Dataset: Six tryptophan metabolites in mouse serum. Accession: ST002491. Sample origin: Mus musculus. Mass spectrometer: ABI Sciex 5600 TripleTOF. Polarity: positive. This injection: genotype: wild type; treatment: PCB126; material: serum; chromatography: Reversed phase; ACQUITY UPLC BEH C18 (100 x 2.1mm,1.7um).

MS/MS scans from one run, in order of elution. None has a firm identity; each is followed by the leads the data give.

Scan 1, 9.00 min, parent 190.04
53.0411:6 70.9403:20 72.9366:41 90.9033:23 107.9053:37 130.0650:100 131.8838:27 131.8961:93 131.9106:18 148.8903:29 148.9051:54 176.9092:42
Reads as inorganic or metal-containing ion. A better scan would help confirm this. Confidence 0.78.

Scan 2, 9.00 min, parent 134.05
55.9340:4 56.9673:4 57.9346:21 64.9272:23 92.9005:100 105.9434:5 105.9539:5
Reads as inorganic or metal-containing ion. Confidence 0.80.

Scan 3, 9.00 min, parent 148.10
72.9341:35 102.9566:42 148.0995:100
Reads as inorganic or metal-containing ion. A better scan would help confirm this. Confidence 0.78.

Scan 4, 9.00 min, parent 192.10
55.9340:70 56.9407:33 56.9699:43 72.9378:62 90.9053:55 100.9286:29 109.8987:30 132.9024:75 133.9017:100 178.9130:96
Reads as inorganic or metal-containing ion. A better scan would help confirm this. Confidence 0.78. The spectrum may be mixed.

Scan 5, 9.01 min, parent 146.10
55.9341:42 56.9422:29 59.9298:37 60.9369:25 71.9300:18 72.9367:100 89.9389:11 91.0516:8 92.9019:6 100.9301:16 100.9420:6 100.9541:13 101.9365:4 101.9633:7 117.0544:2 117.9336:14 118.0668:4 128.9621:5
Reads as inorganic or metal-containing ion. Confidence 0.80.

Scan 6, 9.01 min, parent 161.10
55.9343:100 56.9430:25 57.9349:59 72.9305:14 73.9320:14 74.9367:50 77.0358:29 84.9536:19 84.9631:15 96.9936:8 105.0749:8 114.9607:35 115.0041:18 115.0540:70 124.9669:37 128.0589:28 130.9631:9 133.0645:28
Reads as inorganic or metal-containing ion. A better scan would help confirm this. Confidence 0.78.

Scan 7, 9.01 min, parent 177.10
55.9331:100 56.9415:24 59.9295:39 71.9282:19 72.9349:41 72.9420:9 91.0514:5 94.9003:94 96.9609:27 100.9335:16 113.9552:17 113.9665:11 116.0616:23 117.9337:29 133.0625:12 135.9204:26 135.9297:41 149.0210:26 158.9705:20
Reads as inorganic or metal-containing ion. A better scan would help confirm this. Confidence 0.78.

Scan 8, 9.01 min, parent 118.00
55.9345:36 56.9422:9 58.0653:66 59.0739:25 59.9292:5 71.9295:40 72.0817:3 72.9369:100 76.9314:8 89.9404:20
Reads as inorganic or metal-containing ion. Confidence 0.80.

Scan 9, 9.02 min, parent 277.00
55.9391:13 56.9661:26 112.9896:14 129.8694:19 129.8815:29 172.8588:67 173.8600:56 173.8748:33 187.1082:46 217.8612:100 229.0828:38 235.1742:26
Reads as inorganic or metal-containing ion. A better scan would help confirm this. Confidence 0.78.

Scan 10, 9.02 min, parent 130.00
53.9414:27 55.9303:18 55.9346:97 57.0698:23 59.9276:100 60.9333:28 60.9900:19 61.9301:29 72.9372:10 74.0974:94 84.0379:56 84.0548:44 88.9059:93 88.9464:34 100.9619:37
Reads as inorganic or metal-containing ion. A better scan would help confirm this. Confidence 0.78.

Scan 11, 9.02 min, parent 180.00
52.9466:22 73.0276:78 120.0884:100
Reads as inorganic or metal-containing ion. A better scan would help confirm this. Confidence 0.78.

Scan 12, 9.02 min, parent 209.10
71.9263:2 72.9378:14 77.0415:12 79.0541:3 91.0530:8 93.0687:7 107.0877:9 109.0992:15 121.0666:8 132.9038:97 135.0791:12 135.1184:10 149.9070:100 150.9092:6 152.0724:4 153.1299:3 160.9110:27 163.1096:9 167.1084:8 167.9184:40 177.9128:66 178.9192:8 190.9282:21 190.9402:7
Reads as inorganic or metal-containing ion. Confidence 0.80.

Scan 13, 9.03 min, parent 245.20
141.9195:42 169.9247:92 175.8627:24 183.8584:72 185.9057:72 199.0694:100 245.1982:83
Reads as inorganic or metal-containing ion. A better scan would help confirm this. Confidence 0.78.

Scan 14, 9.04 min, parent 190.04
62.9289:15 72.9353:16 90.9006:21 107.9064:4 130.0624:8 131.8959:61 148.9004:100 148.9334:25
Reads as inorganic or metal-containing ion. Confidence 0.80.

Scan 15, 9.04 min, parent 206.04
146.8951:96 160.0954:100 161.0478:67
Reads as inorganic or metal-containing ion. A better scan would help confirm this. Confidence 0.78.

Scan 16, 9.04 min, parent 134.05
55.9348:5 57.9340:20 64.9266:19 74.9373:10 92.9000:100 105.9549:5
Reads as inorganic or metal-containing ion. Confidence 0.80.
